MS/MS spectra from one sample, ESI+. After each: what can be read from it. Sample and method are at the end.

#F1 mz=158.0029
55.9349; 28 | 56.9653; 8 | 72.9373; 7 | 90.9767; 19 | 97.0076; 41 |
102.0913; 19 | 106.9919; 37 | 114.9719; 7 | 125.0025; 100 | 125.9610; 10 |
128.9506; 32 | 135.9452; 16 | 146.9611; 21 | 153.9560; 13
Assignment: No annotation. tR 229 s.

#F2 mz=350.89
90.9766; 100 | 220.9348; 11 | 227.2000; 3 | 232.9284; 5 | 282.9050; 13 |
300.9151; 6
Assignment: Reads as inorganic or metal-containing ion. tR 318 s.

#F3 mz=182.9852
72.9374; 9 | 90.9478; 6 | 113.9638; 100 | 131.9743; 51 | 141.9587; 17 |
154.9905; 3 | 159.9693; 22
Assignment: Reads as inorganic or metal-containing ion. tR 289 s.

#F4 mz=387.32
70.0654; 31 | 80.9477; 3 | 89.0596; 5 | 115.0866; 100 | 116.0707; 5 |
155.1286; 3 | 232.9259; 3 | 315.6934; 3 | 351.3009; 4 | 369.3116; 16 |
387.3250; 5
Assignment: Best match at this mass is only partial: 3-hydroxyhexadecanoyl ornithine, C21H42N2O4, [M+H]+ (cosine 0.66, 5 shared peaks). tR 327 s.

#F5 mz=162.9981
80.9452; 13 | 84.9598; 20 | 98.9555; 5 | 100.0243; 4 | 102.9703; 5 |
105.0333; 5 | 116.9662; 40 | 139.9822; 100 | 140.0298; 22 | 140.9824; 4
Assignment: Reads as inorganic or metal-containing ion. tR 232 s.

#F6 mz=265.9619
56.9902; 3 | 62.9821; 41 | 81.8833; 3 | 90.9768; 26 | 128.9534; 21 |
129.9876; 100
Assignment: Reads as inorganic or metal-containing ion. tR 355 s.

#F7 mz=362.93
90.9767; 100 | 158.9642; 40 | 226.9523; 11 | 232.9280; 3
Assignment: Likely salt cluster ion: C2H9O10SNa6+. tR 266 s.

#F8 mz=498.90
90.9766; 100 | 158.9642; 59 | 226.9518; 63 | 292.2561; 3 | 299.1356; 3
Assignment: Likely salt cluster ion: C7H3O10F6Na6+. tR 329 s.

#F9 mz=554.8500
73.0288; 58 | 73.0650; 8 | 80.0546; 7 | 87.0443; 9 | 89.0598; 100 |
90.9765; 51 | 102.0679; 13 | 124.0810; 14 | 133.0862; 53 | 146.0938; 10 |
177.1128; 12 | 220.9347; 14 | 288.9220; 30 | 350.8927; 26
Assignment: No confident match or formula. tR 304 s.

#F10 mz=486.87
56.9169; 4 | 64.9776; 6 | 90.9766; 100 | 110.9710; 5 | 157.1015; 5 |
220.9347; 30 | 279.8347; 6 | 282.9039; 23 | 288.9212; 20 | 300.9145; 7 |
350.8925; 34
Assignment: Reads as inorganic or metal-containing ion. tR 318 s.

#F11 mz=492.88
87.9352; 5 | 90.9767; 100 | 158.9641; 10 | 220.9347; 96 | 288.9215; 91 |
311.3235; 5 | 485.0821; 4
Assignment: Reads as inorganic or metal-containing ion. tR 285 s.

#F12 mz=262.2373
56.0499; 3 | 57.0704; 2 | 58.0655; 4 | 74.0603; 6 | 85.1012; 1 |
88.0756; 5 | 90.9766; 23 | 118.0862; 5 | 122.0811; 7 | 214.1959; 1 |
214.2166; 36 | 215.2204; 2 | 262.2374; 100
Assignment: Unknown. tR 262 s.

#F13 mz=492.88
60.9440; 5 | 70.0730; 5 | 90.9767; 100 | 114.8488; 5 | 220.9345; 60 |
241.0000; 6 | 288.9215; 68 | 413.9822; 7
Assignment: Reads as inorganic or metal-containing ion. tR 243 s.

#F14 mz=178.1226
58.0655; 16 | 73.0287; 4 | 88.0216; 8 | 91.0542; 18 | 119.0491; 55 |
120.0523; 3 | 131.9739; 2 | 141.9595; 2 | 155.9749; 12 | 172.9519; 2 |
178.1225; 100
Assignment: Unknown. tR 251 s.

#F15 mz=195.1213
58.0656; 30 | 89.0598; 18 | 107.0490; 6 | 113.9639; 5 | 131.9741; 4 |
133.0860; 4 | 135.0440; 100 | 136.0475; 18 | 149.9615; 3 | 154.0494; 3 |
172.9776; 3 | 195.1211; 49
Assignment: Tentatively (4-carboxyphenyl)methyl-trimethylazanium, C[N+](C)(C)Cc1ccc(C(=O)O)cc1 (C11H16NO2, [M]+). The selected precursor is its M+1 isotope peak. tR 246 s.

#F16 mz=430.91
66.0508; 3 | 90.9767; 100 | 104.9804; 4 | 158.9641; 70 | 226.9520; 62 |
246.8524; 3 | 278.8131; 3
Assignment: Reads as inorganic or metal-containing ion. tR 290 s.

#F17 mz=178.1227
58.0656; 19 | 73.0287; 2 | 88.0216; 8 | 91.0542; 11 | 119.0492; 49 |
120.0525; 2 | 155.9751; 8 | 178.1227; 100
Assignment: Unknown. tR 345 s.

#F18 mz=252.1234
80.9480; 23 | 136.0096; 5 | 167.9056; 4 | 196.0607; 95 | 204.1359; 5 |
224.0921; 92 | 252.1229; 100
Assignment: Unassigned. tR 296 s.

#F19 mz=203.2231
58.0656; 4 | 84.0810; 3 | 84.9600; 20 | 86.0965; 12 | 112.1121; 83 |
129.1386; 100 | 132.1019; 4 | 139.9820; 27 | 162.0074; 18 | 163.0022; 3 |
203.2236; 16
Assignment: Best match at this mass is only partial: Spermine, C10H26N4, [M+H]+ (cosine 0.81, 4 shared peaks). tR 234 s.

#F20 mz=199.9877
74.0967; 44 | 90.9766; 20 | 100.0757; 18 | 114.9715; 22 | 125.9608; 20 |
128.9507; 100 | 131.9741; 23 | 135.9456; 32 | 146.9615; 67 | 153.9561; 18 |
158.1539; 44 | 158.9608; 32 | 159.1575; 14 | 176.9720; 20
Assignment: Reads as inorganic or metal-containing ion. tR 320 s.

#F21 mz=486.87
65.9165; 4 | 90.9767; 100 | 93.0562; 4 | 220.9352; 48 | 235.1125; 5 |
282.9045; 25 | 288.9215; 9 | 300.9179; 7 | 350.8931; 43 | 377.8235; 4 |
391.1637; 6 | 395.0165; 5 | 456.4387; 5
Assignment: Reads as inorganic or metal-containing ion. tR 288 s.

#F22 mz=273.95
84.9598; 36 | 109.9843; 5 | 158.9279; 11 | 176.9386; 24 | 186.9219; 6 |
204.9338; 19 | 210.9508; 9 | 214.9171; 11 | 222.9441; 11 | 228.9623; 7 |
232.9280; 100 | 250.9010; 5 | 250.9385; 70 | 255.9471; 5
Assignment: Reads as inorganic or metal-containing ion. tR 252 s.

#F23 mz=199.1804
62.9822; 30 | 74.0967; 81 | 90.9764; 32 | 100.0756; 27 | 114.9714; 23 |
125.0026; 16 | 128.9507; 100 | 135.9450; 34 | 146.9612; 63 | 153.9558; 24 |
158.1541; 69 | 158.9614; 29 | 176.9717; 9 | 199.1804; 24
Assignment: Unknown. tR 331 s.

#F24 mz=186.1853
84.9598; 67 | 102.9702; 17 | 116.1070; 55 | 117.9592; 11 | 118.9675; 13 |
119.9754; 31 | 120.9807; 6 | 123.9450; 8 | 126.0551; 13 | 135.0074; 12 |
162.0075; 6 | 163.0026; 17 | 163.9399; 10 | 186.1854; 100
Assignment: No annotation. tR 328 s.

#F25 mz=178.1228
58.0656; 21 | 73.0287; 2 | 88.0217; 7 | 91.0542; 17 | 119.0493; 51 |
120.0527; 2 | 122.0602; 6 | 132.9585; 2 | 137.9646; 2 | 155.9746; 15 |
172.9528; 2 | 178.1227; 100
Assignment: No confident match or formula. tR 283 s.

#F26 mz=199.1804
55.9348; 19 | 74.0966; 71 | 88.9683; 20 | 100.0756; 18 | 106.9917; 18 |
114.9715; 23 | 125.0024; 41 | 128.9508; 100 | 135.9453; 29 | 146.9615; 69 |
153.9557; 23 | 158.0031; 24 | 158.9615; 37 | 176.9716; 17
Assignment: Unknown. tR 250 s.

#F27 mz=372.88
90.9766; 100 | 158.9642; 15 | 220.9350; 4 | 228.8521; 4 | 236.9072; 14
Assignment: Reads as inorganic or metal-containing ion. tR 338 s.

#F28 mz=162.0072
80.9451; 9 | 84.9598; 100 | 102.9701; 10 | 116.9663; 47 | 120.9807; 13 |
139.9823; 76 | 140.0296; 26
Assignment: Reads as inorganic or metal-containing ion. tR 323 s.

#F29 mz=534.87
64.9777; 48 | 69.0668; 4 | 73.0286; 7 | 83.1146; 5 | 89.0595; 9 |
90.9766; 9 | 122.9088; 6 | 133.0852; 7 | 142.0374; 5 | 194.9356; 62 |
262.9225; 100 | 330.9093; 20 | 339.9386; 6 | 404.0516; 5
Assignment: Reads as inorganic or metal-containing ion. tR 338 s.

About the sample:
MS platform: Q Exactive
Sample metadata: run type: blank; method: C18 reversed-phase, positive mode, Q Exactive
Data set: SEED - Hyperbaric
